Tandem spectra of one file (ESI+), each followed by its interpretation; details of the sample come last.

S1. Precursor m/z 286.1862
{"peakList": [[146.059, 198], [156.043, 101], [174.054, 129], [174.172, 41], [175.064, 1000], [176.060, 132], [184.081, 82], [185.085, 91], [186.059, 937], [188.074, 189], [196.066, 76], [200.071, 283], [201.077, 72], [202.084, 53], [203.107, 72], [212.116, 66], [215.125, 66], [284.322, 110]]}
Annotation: Probably not a sample metabolite as such: calcium adduct ion, CaC15H29NNa+. (p = 0.79). Eluted at 445 s.

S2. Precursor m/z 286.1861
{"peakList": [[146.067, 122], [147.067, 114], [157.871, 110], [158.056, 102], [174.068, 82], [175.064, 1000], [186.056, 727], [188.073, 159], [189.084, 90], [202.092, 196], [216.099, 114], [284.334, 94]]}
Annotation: Probably not a sample metabolite as such: calcium adduct ion, CaC15H29NNa+. (p = 0.79). Eluted at 455 s.

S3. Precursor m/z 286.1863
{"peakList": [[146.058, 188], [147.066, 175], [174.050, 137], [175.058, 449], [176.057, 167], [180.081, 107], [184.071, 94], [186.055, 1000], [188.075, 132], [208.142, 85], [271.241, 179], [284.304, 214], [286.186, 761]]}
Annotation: Probably not a sample metabolite as such: calcium adduct ion, CaC17H28N+. A better scan would help confirm this. (p = 0.69). Eluted at 457 s.

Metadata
Sample origin: Pseudomonas aeruginosa
MS platform: microTOF LC
Study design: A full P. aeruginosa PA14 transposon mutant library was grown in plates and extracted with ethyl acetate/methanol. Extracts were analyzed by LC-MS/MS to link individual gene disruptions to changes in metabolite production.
Strain: PA14
Extract: ethyl acetate/methanol
Genotype: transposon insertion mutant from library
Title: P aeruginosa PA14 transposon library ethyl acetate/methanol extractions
Tags: proteomics
